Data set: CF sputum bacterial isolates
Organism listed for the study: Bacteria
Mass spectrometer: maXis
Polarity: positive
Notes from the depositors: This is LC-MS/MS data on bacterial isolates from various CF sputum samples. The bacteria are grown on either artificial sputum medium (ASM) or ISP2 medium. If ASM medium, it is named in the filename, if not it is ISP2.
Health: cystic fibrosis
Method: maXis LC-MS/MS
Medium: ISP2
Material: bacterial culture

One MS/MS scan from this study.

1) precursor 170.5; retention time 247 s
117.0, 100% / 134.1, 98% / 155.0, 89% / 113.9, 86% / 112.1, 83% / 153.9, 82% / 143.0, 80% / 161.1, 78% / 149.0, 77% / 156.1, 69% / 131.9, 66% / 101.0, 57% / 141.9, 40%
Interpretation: Likely inorganic or metal-containing ion. (p = 0.65)
